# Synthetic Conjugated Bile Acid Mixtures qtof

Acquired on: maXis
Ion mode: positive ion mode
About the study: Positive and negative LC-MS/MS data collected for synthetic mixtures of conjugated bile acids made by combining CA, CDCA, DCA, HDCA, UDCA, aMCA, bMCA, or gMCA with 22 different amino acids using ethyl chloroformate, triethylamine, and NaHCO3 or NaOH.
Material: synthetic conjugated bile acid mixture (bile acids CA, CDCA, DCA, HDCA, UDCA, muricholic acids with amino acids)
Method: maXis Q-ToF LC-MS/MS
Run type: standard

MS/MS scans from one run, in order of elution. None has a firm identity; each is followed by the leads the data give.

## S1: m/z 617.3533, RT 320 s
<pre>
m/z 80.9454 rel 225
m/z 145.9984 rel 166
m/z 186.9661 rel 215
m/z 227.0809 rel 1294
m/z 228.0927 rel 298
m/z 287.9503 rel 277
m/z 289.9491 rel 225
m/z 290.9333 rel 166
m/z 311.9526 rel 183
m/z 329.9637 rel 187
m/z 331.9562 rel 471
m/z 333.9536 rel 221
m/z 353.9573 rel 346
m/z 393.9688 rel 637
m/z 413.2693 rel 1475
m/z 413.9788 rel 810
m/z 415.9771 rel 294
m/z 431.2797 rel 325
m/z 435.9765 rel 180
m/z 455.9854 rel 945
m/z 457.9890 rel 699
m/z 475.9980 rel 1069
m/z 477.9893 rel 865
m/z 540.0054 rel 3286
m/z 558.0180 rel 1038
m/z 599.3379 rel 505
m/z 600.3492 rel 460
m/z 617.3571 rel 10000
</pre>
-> The ion is C35H50N2NaO6+. A better scan would help confirm this.

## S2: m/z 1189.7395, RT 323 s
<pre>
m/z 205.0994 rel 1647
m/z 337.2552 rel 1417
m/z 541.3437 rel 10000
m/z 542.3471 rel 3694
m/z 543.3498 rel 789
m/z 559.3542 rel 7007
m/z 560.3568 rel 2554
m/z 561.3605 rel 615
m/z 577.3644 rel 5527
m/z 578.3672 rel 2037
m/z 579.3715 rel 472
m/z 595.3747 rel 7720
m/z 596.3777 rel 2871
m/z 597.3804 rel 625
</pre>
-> The ion is C70H101N4O12+. Much of the strong signal is not assigned to this ion.

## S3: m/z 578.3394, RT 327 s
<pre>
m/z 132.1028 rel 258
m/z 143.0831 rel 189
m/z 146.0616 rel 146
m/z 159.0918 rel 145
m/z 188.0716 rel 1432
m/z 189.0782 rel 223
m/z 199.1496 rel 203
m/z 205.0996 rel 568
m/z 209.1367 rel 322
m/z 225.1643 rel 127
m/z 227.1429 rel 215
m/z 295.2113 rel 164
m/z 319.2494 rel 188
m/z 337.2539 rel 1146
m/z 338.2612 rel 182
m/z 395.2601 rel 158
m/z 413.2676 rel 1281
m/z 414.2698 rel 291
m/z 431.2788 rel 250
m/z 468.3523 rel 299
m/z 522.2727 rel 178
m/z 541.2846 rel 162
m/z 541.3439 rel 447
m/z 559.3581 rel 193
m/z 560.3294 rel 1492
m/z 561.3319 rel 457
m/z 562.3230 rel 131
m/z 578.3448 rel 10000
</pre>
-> Precursor loses H2O to 560.3294.

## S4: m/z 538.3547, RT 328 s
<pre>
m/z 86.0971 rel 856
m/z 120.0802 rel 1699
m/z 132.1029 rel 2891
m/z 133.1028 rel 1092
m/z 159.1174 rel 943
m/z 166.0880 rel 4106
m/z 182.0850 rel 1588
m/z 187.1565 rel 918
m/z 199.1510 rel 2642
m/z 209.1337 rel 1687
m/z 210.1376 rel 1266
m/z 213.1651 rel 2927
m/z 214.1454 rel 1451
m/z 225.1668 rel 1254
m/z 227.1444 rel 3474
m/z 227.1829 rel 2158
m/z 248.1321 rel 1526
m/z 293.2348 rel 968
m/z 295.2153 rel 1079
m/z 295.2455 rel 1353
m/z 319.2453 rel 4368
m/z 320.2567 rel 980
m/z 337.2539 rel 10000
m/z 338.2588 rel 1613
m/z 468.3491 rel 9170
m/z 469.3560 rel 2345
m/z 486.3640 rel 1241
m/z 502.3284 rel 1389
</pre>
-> Best ion formula, uncertain: C33H48NO5+. Class: Steroids and steroid derivatives. Confidence 0.75.
Peak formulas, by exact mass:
  86.0971 C5H12N+
  132.1029 C6H14NO2+
  133.1028 C10H13+
  159.1174 C12H15+
  166.0880 C9H12NO2+
  199.1510 C15H19+
  209.1337 C16H17+
  213.1651 C16H21+
  214.1454 C11H20NO3+
  225.1668 C17H21+
  227.1444 C16H19O+
  227.1829 C17H23+
  293.2348 C15H33O5+
  295.2455 C22H31+
  319.2453 C24H31+
  337.2539 C24H33O+
  468.3491 C30H46NO3+

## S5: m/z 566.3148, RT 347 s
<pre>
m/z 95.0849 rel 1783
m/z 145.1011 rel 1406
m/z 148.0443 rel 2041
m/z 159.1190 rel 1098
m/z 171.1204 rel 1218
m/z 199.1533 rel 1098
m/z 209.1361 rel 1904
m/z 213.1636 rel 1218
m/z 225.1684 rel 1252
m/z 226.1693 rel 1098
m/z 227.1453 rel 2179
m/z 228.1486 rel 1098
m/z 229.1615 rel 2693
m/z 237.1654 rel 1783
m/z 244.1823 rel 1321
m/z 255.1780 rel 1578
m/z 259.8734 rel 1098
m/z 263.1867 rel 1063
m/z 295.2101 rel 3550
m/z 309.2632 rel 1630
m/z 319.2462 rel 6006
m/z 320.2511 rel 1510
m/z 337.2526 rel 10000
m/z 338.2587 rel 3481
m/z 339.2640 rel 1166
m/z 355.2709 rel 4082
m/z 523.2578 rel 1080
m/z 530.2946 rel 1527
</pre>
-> Best ion formula, uncertain: C30H48NO7S+. A better scan would help confirm this. Confidence 0.65.
Chance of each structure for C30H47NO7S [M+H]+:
  CC(CCC(=O)NC1(S(=O)(=O)O)C=CC=CC1)C1CCC2C3C(O)CC4CC(O)CCC4(C)C3CC(O)C12C (13%)
  other (87%)
Peak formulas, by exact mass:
  145.1011 C11H13+
  148.0443 C5H10NO2S+
  159.1190 C12H15+
  171.1204 C10H19S+
  199.1533 C12H23S+
  209.1361 C13H21S+
  225.1684 C14H25S+
  227.1453 C16H19O+
  229.1615 C16H21O+
  237.1654 C18H21+
  309.2632 C20H37S+
  337.2526 C24H33O+
  355.2709 C21H39O2S+
  530.2946 C30H44NO5S+

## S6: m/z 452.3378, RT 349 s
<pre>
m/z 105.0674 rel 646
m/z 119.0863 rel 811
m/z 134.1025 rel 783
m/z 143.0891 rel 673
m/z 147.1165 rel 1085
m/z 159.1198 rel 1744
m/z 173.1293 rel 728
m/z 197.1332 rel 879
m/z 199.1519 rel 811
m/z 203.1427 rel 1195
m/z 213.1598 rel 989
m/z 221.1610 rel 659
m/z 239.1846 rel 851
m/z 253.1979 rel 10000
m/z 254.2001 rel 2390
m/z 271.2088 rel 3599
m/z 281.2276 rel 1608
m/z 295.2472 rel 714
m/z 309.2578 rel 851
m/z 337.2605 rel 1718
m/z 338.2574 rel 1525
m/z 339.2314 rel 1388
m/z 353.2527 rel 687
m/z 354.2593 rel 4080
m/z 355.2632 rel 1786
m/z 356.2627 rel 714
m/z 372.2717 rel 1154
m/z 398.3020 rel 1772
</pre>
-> Best ion formula, uncertain: C26H46NO5+. Much of the strong signal is not assigned to this ion.

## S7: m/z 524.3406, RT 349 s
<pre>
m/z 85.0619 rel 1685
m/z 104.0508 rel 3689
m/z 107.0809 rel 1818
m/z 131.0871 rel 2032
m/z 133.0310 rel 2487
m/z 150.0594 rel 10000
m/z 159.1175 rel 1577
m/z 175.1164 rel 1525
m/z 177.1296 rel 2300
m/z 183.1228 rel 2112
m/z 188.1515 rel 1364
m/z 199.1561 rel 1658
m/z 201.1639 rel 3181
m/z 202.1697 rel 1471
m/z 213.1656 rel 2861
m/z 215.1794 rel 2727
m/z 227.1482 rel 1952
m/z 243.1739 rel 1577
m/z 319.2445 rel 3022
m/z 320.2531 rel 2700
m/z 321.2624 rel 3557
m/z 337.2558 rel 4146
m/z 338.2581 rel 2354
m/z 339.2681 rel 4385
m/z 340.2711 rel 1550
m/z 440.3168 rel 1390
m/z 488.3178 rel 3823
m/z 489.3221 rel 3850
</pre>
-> [M+H]+ of C29H49NO5S; probably Met-CDCA, CSCCC(NC(=O)CCC(C)C1CCC2C3C(O)CC4CC(O)CCC4(C)C3CCC12C)C(=O)O or a near isomer. Class: Steroids and steroid derivatives. Confidence 0.84.
Chance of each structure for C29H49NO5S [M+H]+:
  Met-CDCA, CSCCC(NC(=O)CCC(C)C1CCC2C3C(O)CC4CC(O)CCC4(C)C3CCC12C)C(=O)O (20%)
  Met-DCA, CSCCC(NC(=O)CCC(C)C1CCC2C3CCC4CC(O)CCC4(C)C3CC(O)C12C)C(=O)O (10%)
  other (70%)
Peak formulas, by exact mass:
  104.0508 C7H6N+
  131.0871 C10H11+
  150.0594 C5H12NO2S+
  159.1175 C12H15+
  175.1164 C9H19OS+
  177.1296 C12H17O+
  183.1228 C11H19S+
  201.1639 C15H21+
  213.1656 C16H21+
  215.1794 C16H23+
  227.1482 C13H23OS+
  321.2624 C21H37S+
  337.2558 C21H37OS+
  339.2681 C24H35O+
  440.3168 C28H42NO3+

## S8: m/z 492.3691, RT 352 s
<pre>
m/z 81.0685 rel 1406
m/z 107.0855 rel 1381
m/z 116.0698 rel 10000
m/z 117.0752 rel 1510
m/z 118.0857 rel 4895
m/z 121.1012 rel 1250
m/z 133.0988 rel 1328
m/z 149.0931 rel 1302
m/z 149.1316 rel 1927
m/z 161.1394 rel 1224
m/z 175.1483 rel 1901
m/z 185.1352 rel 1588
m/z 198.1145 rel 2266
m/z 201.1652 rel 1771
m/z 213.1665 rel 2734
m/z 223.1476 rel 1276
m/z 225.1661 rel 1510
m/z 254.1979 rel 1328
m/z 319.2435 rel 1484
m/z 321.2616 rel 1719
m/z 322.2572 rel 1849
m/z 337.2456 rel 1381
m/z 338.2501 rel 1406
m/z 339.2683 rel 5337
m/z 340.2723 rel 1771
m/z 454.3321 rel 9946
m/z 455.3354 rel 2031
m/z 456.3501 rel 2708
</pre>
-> The ion is C29H50NO5+.

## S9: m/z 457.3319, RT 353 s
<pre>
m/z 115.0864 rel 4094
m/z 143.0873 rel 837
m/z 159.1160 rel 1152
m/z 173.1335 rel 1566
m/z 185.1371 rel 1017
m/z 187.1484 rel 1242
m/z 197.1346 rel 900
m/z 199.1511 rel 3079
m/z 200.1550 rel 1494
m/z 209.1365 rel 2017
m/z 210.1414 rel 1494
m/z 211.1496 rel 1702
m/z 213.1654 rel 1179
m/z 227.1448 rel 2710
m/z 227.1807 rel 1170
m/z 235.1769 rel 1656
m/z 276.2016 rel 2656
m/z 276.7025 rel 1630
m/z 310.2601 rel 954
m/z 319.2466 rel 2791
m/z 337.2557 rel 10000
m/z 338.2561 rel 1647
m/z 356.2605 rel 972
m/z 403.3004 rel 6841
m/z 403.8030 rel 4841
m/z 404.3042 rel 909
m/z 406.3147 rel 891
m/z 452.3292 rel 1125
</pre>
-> Best ion formula, uncertain: C29H45O4+. Confidence 0.79.
Peak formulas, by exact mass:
  143.0873 C11H11+
  173.1335 C13H17+
  187.1484 C14H19+
  197.1346 C15H17+
  199.1511 C15H19+
  211.1496 C16H19+
  213.1654 C16H21+
  227.1448 C16H19O+
  227.1807 C17H23+
  337.2557 C24H33O+
  403.3004 C29H39O+

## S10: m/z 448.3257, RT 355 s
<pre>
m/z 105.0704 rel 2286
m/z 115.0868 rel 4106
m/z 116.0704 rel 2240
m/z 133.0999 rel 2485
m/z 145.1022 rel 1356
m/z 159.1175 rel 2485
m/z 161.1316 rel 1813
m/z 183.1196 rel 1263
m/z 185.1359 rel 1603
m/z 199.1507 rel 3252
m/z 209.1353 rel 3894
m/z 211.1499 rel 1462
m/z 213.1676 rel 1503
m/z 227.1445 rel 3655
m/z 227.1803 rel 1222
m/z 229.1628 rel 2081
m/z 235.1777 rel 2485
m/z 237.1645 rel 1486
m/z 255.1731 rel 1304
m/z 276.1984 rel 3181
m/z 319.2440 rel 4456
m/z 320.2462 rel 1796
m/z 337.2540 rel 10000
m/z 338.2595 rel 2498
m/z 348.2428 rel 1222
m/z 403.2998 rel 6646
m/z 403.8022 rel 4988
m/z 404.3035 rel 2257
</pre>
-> Fragments with one fitting formula: 145.1022 C11H13+, 116.0704 C5H10NO2+, 115.0868 C5H11N2O+, 105.0704 C8H9+.

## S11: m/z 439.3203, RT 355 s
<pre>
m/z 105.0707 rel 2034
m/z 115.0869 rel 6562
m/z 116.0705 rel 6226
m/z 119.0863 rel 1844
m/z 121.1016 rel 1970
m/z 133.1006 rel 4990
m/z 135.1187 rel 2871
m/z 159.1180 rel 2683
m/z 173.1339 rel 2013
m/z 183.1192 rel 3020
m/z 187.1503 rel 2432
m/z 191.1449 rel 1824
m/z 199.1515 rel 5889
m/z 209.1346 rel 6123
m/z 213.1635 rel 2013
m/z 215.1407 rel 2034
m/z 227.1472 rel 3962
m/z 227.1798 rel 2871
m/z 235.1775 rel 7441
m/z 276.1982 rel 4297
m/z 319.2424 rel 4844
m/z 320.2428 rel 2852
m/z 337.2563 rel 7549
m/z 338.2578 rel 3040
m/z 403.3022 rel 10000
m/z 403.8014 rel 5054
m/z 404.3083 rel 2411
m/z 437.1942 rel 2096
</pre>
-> Best ion formula, uncertain: C29H43O3+.

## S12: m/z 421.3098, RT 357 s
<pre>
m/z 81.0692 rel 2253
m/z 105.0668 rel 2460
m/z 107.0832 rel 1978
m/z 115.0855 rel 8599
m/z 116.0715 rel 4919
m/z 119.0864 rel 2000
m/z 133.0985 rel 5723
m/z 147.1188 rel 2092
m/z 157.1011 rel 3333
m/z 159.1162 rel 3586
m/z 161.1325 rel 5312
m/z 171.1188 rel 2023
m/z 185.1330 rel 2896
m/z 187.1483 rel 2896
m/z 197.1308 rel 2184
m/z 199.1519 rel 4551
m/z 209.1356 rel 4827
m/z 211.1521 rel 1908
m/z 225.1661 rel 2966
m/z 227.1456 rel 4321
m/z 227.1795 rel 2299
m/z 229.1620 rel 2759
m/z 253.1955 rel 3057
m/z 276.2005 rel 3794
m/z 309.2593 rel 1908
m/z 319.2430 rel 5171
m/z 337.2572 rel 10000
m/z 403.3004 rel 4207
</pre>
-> Best ion formula, uncertain: C29H41O2+. Another ion of the same compound would help confirm this. Confidence 0.69.
Peak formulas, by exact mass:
  81.0692 C6H9+
  119.0864 C9H11+
  147.1188 C11H15+
  157.1011 C12H13+
  161.1325 C12H17+
  171.1188 C13H15+
  185.1330 C14H17+
  187.1483 C14H19+
  209.1356 C16H17+
  225.1661 C17H21+
  227.1456 C16H19O+
  227.1795 C17H23+
  229.1620 C16H21O+
  253.1955 C19H25+
  309.2593 C23H33+
  319.2430 C24H31+
  337.2572 C24H33O+
  403.3004 C29H39O+

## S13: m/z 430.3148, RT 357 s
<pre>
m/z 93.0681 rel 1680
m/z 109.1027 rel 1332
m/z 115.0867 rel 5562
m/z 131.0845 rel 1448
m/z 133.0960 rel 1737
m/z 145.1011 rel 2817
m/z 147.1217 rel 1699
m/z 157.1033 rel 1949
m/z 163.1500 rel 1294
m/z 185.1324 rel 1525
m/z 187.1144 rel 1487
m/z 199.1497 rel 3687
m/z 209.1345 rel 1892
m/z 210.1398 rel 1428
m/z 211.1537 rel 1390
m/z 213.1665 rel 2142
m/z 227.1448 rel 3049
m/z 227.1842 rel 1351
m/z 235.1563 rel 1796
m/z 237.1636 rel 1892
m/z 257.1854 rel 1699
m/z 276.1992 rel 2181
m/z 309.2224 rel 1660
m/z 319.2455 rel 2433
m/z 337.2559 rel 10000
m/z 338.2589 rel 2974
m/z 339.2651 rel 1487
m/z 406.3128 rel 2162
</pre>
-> Fragments with one fitting formula: 163.1500 C12H19+, 157.1033 C12H13+, 115.0867 C5H11N2O+, 109.1027 C8H13+.

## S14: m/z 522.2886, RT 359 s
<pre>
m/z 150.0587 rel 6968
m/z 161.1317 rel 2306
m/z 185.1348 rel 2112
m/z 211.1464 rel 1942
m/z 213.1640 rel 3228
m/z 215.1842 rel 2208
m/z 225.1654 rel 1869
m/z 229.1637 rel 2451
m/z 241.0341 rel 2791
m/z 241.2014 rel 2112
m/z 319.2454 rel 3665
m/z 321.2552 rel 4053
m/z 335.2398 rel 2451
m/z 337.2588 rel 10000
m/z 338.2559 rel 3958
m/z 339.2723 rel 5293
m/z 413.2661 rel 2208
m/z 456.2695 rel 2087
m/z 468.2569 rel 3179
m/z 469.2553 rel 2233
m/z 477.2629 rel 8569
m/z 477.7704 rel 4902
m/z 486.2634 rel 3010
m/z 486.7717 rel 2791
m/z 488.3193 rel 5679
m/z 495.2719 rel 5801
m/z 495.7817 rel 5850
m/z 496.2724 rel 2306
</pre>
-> Precursor loses 3 H2O to 468.2569.

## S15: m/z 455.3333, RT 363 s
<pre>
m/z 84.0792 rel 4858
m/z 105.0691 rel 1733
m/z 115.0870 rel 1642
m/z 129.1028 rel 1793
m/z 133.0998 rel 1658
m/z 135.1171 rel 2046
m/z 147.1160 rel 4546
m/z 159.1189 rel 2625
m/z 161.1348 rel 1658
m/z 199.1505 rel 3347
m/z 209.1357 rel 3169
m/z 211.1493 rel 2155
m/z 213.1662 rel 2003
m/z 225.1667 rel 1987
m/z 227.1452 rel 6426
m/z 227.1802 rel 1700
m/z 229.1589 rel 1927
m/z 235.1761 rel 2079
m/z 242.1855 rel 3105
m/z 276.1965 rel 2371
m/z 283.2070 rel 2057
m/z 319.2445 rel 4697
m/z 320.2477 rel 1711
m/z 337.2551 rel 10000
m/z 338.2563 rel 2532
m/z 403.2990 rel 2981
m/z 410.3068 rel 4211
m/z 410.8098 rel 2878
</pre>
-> Fragments with one fitting formula: 161.1348 C12H17+, 159.1189 C12H15+, 115.0870 C5H11N2O+.

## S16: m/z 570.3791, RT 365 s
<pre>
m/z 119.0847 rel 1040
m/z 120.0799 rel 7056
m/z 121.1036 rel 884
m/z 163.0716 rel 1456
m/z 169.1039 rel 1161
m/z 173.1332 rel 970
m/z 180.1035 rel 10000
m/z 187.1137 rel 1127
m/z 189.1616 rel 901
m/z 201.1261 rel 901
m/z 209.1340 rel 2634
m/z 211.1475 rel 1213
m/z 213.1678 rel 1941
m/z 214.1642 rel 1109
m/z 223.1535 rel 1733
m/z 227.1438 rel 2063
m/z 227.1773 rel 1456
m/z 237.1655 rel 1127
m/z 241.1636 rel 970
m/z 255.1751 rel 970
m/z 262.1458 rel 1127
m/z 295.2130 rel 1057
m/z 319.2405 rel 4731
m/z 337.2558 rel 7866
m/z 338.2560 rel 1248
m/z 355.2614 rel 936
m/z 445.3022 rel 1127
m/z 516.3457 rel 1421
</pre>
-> [M+H]+ of C34H51NO6; best candidate, uncertain: COC(=O)C(Cc1ccccc1)NC(=O)CCC(C)C1CCC2C3C(O)CC4CC(O)CCC4(C)C3CC(O)C12C. Class: Steroids and steroid derivatives. Confidence 0.67.
Chance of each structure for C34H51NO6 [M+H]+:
  COC(=O)C(Cc1ccccc1)NC(=O)CCC(C)C1CCC2C3C(O)CC4CC(O)CCC4(C)C3CC(O)C12C (67%)
  COC(=O)C(Cc1ccccc1)NC(=O)CCC(C)C1CCC2C3CC(O)C4(O)CC(O)CCC4(C)C3CCC12C (3%)
  other (30%)
Peak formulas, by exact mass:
  169.1039 C13H13+
  173.1332 C13H17+
  180.1035 C10H14NO2+
  187.1137 C13H15O+
  209.1340 C16H17+
  227.1438 C16H19O+
  237.1655 C18H21+
  255.1751 C18H23O+
  262.1458 C15H20NO3+
  295.2130 C14H31O6+
  337.2558 C24H33O+
  338.2560 C16H36NO6+

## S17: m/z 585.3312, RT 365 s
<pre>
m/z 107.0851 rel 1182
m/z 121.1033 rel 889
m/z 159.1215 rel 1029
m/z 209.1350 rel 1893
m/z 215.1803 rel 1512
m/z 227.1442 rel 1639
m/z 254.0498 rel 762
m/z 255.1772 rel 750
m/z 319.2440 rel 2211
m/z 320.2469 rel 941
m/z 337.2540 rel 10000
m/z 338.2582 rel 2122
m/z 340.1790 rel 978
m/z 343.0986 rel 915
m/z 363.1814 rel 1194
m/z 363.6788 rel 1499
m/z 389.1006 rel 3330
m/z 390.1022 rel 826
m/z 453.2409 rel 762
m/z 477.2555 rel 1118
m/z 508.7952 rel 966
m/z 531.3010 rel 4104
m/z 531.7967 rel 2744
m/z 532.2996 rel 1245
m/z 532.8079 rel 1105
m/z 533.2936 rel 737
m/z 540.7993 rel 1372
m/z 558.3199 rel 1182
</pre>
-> Precursor loses 3 H2O to 531.3010. Fragments with one fitting formula: 121.1033 C9H13+.

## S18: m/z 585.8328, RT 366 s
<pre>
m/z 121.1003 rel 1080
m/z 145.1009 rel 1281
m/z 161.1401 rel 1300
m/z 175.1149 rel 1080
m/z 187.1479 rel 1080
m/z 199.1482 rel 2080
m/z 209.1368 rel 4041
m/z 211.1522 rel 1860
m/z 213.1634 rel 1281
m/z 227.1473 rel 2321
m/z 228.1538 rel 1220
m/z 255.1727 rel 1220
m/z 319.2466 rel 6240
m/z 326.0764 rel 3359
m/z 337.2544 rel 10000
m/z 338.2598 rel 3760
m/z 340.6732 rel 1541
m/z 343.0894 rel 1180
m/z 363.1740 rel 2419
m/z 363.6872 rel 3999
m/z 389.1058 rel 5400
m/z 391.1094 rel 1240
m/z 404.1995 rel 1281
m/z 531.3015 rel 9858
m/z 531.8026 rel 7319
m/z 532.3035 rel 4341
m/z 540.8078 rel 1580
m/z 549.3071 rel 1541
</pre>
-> Precursor loses 3 H2O to 531.8026. Fragments with one fitting formula: 161.1401 C6H17N4O+.

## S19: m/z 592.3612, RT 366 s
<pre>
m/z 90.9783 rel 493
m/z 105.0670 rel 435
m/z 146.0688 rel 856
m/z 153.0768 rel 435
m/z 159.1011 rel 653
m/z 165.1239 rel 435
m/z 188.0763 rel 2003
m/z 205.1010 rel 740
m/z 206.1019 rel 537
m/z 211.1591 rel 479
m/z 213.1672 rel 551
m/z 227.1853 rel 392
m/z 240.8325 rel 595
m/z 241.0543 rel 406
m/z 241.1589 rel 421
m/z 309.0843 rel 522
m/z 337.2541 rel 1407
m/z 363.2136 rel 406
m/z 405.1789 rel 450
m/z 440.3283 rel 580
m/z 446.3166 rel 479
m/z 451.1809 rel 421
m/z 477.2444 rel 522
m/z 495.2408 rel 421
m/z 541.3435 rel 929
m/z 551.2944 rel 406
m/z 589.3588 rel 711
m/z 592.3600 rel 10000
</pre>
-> The ion is C34H51NNaO6+. Another ion of the same compound would help confirm this.
